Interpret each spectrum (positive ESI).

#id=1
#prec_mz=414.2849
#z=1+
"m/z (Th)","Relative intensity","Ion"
"69.0340","9","C4H5O+"
"71.0861","9","C5H11+"
"86.0604","61","C4H8NO+"
"87.0442","51","C4H7O2+"
"91.8897","11",""
"104.0707","100","C4H10NO2+"
"139.1118","16","C9H15O+"
"151.1118","28","C10H15O+"
"173.1182","13","C9H17O3+"
"275.2012","8",""
"293.2115","78","C18H29O3+"
"414.2855","26","precursor"
-> Best ion formula, uncertain: C22H40NO6+. (p = 0.64). It comes off at 6.9 min.

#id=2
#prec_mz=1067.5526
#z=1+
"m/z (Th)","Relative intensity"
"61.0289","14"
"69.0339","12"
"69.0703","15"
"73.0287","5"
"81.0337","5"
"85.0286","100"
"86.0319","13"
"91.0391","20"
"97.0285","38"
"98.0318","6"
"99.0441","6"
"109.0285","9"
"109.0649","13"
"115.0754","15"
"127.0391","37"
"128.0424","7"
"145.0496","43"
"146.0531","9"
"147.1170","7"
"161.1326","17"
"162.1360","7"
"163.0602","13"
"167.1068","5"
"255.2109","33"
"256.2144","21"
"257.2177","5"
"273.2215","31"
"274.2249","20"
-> Best ion formula, uncertain: C51H85O23+. What was isolated is the M+2 isotope of that ion. (p = 0.76). It comes off at 6.9 min.

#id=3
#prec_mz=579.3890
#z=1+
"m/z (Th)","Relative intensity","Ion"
"69.0339","5","C4H5O+"
"69.0703","20","C5H9+"
"85.0286","17","C4H5O2+"
"97.0286","6","C5H5O2+"
"97.0649","7","C6H9O+"
"107.0853","3",""
"109.0650","10","C7H9O+"
"115.0755","23","C6H11O2+"
"116.0788","4",""
"121.1014","4","C9H13+"
"127.0393","5","C6H7O3+"
"135.1172","3",""
"145.0497","3",""
"147.1171","8","C11H15+"
"148.1206","4",""
"159.1172","5","C12H15+"
"161.1327","36","C12H17+"
"162.1361","21",""
"163.1124","3",""
"167.1067","6","C10H15O2+"
"168.1104","3",""
"173.1325","3",""
"255.2110","23","C19H27+"
"256.2144","31",""
"273.2217","75","C19H29O+"
"274.2250","100",""
"417.3367","6","C27H45O3+"
"418.3403","24",""
-> The ion is C33H55O8+. (p = 0.99). It comes off at 6.9 min.

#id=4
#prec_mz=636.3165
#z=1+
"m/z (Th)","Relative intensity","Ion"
"58.9955","5","C2H3S+"
"67.0546","6","C5H7+"
"76.0219","37","C2H6NS+"
"93.0700","6","C7H9+"
"95.0856","6","C7H11+"
"97.1014","6","C7H13+"
"109.1014","16","C8H13+"
"115.0576","14","C6H11S+"
"116.0166","17","C4H6NOS+"
"121.1010","5","C9H13+"
"125.0963","19","C8H13O+"
"130.0502","7","C5H8NO3+"
"139.1116","11","C9H15O+"
"144.0116","20","C5H6NO2S+"
"151.1117","6","C10H15O+"
"155.1066","21","C9H15O2+"
"157.1226","26","C9H17O2+"
"162.0221","90","C5H8NO3S+"
"173.1174","26","C9H17O3+"
"179.0487","100",""
"197.0995","8","C11H17OS+"
"214.1257","13","C11H20NOS+"
"233.0598","23",""
"293.2117","19","C18H29O3+"
"299.1431","14",""
"308.0908","22","C10H18N3O6S+"
"317.1535","66",""
"351.1997","10","C20H31O3S+"
-> Likely formula C28H49N3O11S ([M+H]+, ion C28H50N3O11S+). Class: Carboxylic acids and derivatives. (p = 0.76). It comes off at 7.0 min.

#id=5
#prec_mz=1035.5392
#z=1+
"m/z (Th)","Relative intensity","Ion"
"57.0342","22","C3H5O+"
"61.0291","17","C2H5O2+"
"69.0339","33","C4H5O+"
"69.0702","32","C5H9+"
"73.0288","50","C3H5O2+"
"81.0338","9","C5H5O+"
"85.0286","90","C4H5O2+"
"91.0393","14","C3H7O3+"
"97.0285","82","C5H5O2+"
"97.0653","7","C6H9O+"
"99.0443","8","C5H7O2+"
"107.0861","8","C8H11+"
"109.0287","10","C6H5O2+"
"109.0652","25","C7H9O+"
"115.0391","54","C5H7O3+"
"115.0755","28","C6H11O2+"
"127.0392","40","C6H7O3+"
"133.0504","14","C5H9O4+"
"145.0494","39","C6H9O4+"
"147.1170","15","C11H15+"
"159.1171","12","C12H15+"
"161.1328","33","C12H17+"
"163.0609","18","C6H11O5+"
"167.1072","7","C10H15O2+"
"241.0709","9","C11H13O6+"
"255.2114","94","C19H27+"
"273.2215","100","C19H29O+"
"417.3365","12","C27H45O3+"
-> [M+H]+ of C50H82O22; a weak lead is Degalactotigonin, CC1CCC2(OC1)OC1CC3C4CCC5CC(OC6OC(CO)C(OC7OC(CO)C(O)C(OC8OCC(O)C(O)C8O)C7OC7OC(CO)C(O)C(O)C7O)C(O)C6O)CCC5(C)C4CCC3(C)C1C2C or something close to it. Class: Steroids and steroid derivatives. (p = 0.52). It comes off at 7.0 min.

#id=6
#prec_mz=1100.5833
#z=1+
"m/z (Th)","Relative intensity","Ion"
"57.0341","6","C3H5O+"
"57.9978","5",""
"61.0290","21","C2H5O2+"
"69.0339","10","C4H5O+"
"69.0704","7","C5H9+"
"73.0290","5","C3H5O2+"
"85.0286","100","C4H5O2+"
"91.0162","6",""
"91.0392","26","C3H7O3+"
"97.0287","29","C5H5O2+"
"109.0284","7","C6H5O2+"
"109.0653","8","C7H9O+"
"115.0757","7","C6H11O2+"
"127.0393","34","C6H7O3+"
"145.0498","52","C6H9O4+"
"147.1168","8","C11H15+"
"161.1327","11","C12H17+"
"163.0603","14","C6H11O5+"
"198.9445","4",""
"203.8340","5",""
"255.2113","40","C19H27+"
"273.2217","54","C19H29O+"
"310.1828","6",""
"417.3352","12",""
"986.8015","6",""
-> [M+NH4]+ of C51H86O24; a weak lead is CC(CCC1(O)OC2CC3C4CCC5CC(OC6OC(CO)C(O)C(O)C6OC6OC(CO)C(OC7OC(CO)C(O)C(O)C7O)C(O)C6O)CCC5(C)C4CCC3(C)C2C1C)COC1OC(CO)C(O)C(O)C1O or something close to it. Class: Steroids and steroid derivatives. (p = 0.53). It comes off at 7.1 min.
Possible structures for C51H86O24 [M+NH4]+ (probability): CC(CCC1(O)OC2CC3C4CCC5CC(OC6OC(CO)C(OC7OC(CO)C(O)C(O)C7O)C(O)C6OC6OC(CO)C(O)C(O)C6O)CCC5(C)C4CCC3(C)C2C1C)COC1OC(CO)C(O)C(O)C1O 0.11; CC(CCC1(O)OC2CC3C4CCC5CC(OC6OC(CO)C(O)C(O)C6OC6OC(CO)C(OC7OC(CO)C(O)C(O)C7O)C(O)C6O)CCC5(C)C4CCC3(C)C2C1C)COC1OC(CO)C(O)C(O)C1O 0.08; Tomatoside A, CC(CCC1(O)OC2CC3C4CCC5CC(OC6OC(CO)C(OC7OC(CO)C(O)C(O)C7OC7OC(CO)C(O)C(O)C7O)C(O)C6O)CCC5(C)C4CCC3(C)C2C1C)COC1OC(CO)C(O)C(O)C1O 0.05; CC(CCC1(O)OC2CC3C4CCC5CC(OC6OC(CO)C(OC7OC(CO)C(O)C(O)C7O)C(OC7OC(CO)C(O)C(O)C7O)C6O)CCC5(C)C4CCC3(C)C2C1C)COC1OC(CO)C(O)C(O)C1O 0.04; CC(CCC1(O)OC2CC3C4CCC5CC(OC6OC(CO)C(OC7OC(CO)C(OC8OC(CO)C(O)C(O)C8O)C(O)C7O)C(O)C6O)CCC5(C)C4CCC3(C)C2C1C)COC1OC(CO)C(O)C(O)C1O 0.04; something else 0.68

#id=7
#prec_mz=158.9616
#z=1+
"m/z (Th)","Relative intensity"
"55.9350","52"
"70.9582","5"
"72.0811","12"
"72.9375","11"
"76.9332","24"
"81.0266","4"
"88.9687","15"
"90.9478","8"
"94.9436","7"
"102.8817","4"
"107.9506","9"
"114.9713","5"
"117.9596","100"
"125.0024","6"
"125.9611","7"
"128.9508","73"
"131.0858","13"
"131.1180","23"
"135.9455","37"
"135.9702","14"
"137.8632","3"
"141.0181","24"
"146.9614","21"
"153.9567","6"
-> Reads as inorganic or metal-containing ion. (p = 0.80). It comes off at 7.2 min.

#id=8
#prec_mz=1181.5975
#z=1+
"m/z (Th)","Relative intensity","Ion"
"57.0341","13","C3H5O+"
"61.0289","4","C2H5O2+"
"69.0339","9","C4H5O+"
"69.0703","17","C5H9+"
"71.0496","38","C4H7O+"
"73.0288","12","C3H5O2+"
"75.0445","5","C3H7O2+"
"83.0494","9","C5H7O+"
"85.0286","100","C4H5O2+"
"91.0392","5","C3H7O3+"
"97.0285","27","C5H5O2+"
"109.0651","12","C7H9O+"
"111.0443","9","C6H7O2+"
"115.0391","12","C5H7O3+"
"115.0755","15","C6H11O2+"
"127.0392","16","C6H7O3+"
"129.0546","34","C6H9O3+"
"145.0498","14","C6H9O4+"
"145.1014","5","C11H13+"
"147.0656","13","C6H11O4+"
"147.1171","5","C11H15+"
"161.1328","19","C12H17+"
"163.0608","6","C6H11O5+"
"167.1073","4","C10H15O2+"
"225.0754","4","C11H13O5+"
"255.2110","33","C19H27+"
"273.2216","45","C19H29O+"
"417.3372","7","C27H45O3+"
-> [M+H]+ of C56H92O26; a weak lead is CC1CCC2(OC1)OC1CC3C4CCC5CC(OC6OC(CO)C(OC7OC(CO)C(O)C(OC8OCC(O)C(O)C8O)C7OC7OC(CO)C(O)C(O)C7O)C(O)C6OC6OC(C)C(O)C(O)C6O)CCC5(C)C4CCC3(C)C1C2C or something close to it. Class: Steroids and steroid derivatives. (p = 0.53). It comes off at 7.2 min.

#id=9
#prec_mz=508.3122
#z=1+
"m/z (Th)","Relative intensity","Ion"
"67.0547","18","C5H7+"
"69.0703","3",""
"79.0544","4",""
"81.0701","6","C6H9+"
"83.0857","3",""
"85.0286","4",""
"91.0544","4","C7H7+"
"93.0696","7","C7H9+"
"95.0856","7","C7H11+"
"97.1013","11","C7H13+"
"107.0853","7","C8H11+"
"109.1013","46","C8H13+"
"117.0701","4","C9H9+"
"119.0857","6","C9H11+"
"121.1014","4","C9H13+"
"125.0963","11","C8H13O+"
"131.0858","7","C10H11+"
"133.1013","4","C10H13+"
"137.0963","6","C9H13O+"
"147.1171","3",""
"155.1068","83","C9H15O2+"
"171.1022","3",""
"173.1176","100","C9H17O3+"
"189.1127","8","C9H17O4+"
"239.1799","3",""
"257.1907","5","C18H25O+"
"275.2009","18","C18H27O2+"
"293.2116","11",""
-> Best ion formula, uncertain: C24H46NO10+. (p = 0.78). It comes off at 7.3 min.

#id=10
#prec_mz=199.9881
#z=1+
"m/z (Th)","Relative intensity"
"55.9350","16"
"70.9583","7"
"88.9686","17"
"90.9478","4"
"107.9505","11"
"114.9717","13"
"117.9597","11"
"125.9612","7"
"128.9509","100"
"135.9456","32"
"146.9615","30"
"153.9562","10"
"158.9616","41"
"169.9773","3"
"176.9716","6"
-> Reads as inorganic or metal-containing ion. (p = 0.80). It comes off at 7.3 min.

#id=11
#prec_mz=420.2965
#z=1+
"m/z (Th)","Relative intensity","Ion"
"67.0547","23","C5H7+"
"69.0703","10","C5H9+"
"79.0545","9","C6H7+"
"81.0702","51","C6H9+"
"83.0858","11","C6H11+"
"91.0544","10","C7H7+"
"93.0701","23","C7H9+"
"95.0859","14","C7H11+"
"107.0856","17","C8H11+"
"109.1013","17","C8H13+"
"119.0856","14","C9H11+"
"121.1014","14","C9H13+"
"133.1012","18","C10H13+"
"135.1167","12","C10H15+"
"145.1016","10","C11H13+"
"147.1169","10","C11H15+"
"149.1329","22","C11H17+"
"159.1171","27","C12H15+"
"173.1175","13","C9H17O3+"
"177.1276","29","C12H17O+"
"179.1433","9","C12H19O+"
"195.1384","12","C12H19O2+"
"229.1439","47","C12H21O4+"
"257.1897","10","C18H25O+"
"269.1752","100",""
"275.2015","36","C18H27O2+"
"349.2382","31","C21H33O4+ (loss of H9NO3)"
"367.2477","11","C21H35O5+ (loss of 2 H2O + NH3)"
-> Likely formula C21H38O7 ([M+NH4]+, ion C21H42NO7+). (p = 0.81). It comes off at 7.3 min.

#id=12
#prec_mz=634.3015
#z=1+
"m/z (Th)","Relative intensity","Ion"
"71.0859","13","C5H11+"
"76.0219","48","C2H6NS+"
"84.0444","11","C4H6NO+"
"99.0807","10","C6H11O+"
"116.0164","25","C4H6NOS+"
"125.0959","12","C8H13O+"
"130.0502","18","C5H8NO3+"
"144.0115","19","C5H6NO2S+"
"162.0222","59","C5H8NO3S+"
"177.0330","21",""
"179.0488","54",""
"194.0997","13","C11H16NS+"
"231.0432","22","C8H11N2O4S+"
"233.0593","31",""
"268.1377","11","C14H22NO2S+"
"285.1274","29",""
"291.1967","29","C18H27O3+"
"308.0931","14",""
"311.1429","11",""
"323.1681","30","C18H27O3S+"
"348.1991","31","C20H30NO2S+"
"349.1846","26","C20H29O3S+"
"357.1487","31","C16H25N2O5S+"
"366.2111","51","C20H32NO3S+"
"367.1935","32","C20H31O4S+"
"384.2211","10","C20H34NO4S+"
"469.2390","25",""
"487.2474","100","C23H39N2O7S+"
-> Likely formula C28H47N3O11S ([M+H]+, ion C28H48N3O11S+). Class: Carboxylic acids and derivatives. (p = 0.75). It comes off at 7.4 min.

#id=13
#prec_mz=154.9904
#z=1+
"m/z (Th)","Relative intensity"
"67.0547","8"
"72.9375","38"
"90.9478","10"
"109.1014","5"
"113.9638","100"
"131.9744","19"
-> Reads as inorganic or metal-containing ion. (p = 0.80). It comes off at 7.4 min.

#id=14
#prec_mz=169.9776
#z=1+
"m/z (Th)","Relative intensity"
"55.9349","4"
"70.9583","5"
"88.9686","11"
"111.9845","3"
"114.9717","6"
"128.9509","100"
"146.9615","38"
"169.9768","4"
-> Reads as inorganic or metal-containing ion. (p = 0.80). It comes off at 7.5 min.

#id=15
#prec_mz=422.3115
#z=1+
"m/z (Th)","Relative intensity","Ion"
"67.0547","17","C5H7+"
"69.0703","5","C5H9+"
"71.0859","5","C5H11+"
"79.0545","5","C6H7+"
"81.0702","23","C6H9+"
"83.0857","6","C6H11+"
"93.0700","17","C7H9+"
"95.0856","7","C7H11+"
"97.0648","5","C6H9O+"
"99.0804","8","C6H11O+"
"107.0856","8","C8H11+"
"111.0805","5","C7H11O+"
"117.0699","4","C9H9+"
"121.1012","8","C9H13+"
"133.1011","6","C10H13+"
"135.1170","5","C10H15+"
"149.1327","24","C11H17+"
"159.1168","20","C12H15+"
"161.1329","5","C12H17+"
"177.1275","21","C12H17O+"
"179.1426","7","C12H19O+"
"195.1380","13","C12H19O2+"
"229.1442","5","C12H21O4+"
"251.1649","5",""
"269.1751","100",""
"277.2170","10","C18H29O2+"
"351.2537","15","C21H35O4+ (loss of H9NO3)"
"369.2639","14","C21H37O5+ (loss of 2 H2O + NH3)"
-> The ion is C21H44NO7+. Class: Fatty Acyls. (p = 0.97). It comes off at 7.6 min.

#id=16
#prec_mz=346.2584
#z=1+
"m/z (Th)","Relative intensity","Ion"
"67.0547","24","C5H7+"
"69.0704","8","C5H9+"
"79.0546","9","C6H7+"
"81.0702","20","C6H9+"
"93.0701","16","C7H9+"
"95.0857","23","C7H11+"
"97.1014","14","C7H13+"
"105.0700","13","C8H9+"
"107.0857","28","C8H11+"
"109.1014","45","C8H13+"
"119.0856","16","C9H11+"
"121.1012","9","C9H13+"
"125.0963","16","C8H13O+"
"131.0856","7","C10H11+"
"133.1016","8","C10H13+"
"137.0965","7","C9H13O+"
"145.1012","8","C11H13+"
"147.1166","11","C11H15+"
"149.0964","6","C10H13O+"
"155.1069","88","C9H15O2+"
"159.1171","7","C12H15+"
"171.1021","6","C9H15O3+"
"173.1177","100","C9H17O3+"
"185.1332","8","C14H17+"
"189.1123","15","C9H17O4+"
"257.1906","9","C18H25O+ (loss of H11NO4)"
"275.2010","65","C18H27O2+ (loss of H9NO3)"
"293.2121","11","C18H29O3+ (loss of 2 H2O + NH3)"
-> Likely formula C18H32O5 ([M+NH4]+, ion C18H36NO5+). Class: Fatty Acyls. (p = 0.84). It comes off at 7.7 min.

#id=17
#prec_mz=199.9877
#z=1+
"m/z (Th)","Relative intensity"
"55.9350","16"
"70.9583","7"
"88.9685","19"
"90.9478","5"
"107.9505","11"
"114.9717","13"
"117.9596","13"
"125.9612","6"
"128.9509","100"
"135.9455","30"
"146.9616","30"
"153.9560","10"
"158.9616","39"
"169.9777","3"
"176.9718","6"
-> Reads as inorganic or metal-containing ion. (p = 0.80). It comes off at 7.7 min.

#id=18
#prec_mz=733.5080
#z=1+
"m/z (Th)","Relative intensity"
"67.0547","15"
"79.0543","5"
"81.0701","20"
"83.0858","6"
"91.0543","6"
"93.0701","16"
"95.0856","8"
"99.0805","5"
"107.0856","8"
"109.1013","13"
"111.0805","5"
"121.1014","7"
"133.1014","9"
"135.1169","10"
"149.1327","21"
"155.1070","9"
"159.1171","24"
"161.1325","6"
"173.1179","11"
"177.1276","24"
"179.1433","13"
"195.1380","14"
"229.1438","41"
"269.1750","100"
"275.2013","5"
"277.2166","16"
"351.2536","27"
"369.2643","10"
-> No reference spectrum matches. Candidate ion formulas, none certain: C39H73O12+, score 0.23. Small ions: 173.1179 C9H17O3+, 161.1325 C12H17+, 159.1171 C12H15+, 155.1070 C9H15O2+, 149.1327 C11H17+, 135.1169 C10H15+, 133.1014 C10H13+, 121.1014 C9H13+, 111.0805 C7H11O+, 109.1013 C8H13+, 107.0856 C8H11+, 99.0805 C6H11O+, 95.0856 C7H11+, 93.0701 C7H9+, 91.0543 C7H7+, 83.0858 C6H11+, 81.0701 C6H9+, 67.0547 C5H7+. It comes off at 7.7 min.

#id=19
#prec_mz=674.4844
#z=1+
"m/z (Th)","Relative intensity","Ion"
"67.0547","11","C5H7+"
"69.0703","6","C5H9+"
"81.0702","19","C6H9+"
"83.0857","6","C6H11+"
"93.0700","11","C7H9+"
"95.0856","10","C7H11+"
"105.0699","7","C8H9+"
"107.0857","16","C8H11+"
"109.1011","8","C8H13+"
"119.0858","8","C9H11+"
"121.1013","8","C9H13+"
"125.0962","8","C8H13O+"
"133.1014","15","C10H13+"
"135.1169","10","C10H15+"
"147.1172","6","C11H15+"
"149.0962","6","C10H13O+"
"149.1328","20","C11H17+"
"155.1068","15","C9H15O2+"
"159.1173","15","C12H15+"
"173.1177","23","C9H17O3+"
"177.1278","8","C12H17O+"
"189.1122","10","C9H17O4+"
"195.1382","84","C12H19O2+"
"213.1488","59","C12H21O3+"
"239.1796","6","C18H23+"
"257.1896","8","C18H25O+"
"275.2009","100","C18H27O2+"
"293.2115","33","C18H29O3+"
-> Likely formula C36H64O10 ([M+NH4]+, ion C36H68NO10+). (p = 0.71). It comes off at 7.8 min.

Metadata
Acquired on: Q Exactive
Study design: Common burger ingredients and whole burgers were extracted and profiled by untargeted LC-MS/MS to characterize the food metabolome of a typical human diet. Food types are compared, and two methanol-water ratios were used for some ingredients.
Run details: material: Tomato; method: reverse phase C18, positive ESI, Q Exactive; extract: methanol-water 1:1
Dataset: Burger ingredients common human diet
Repository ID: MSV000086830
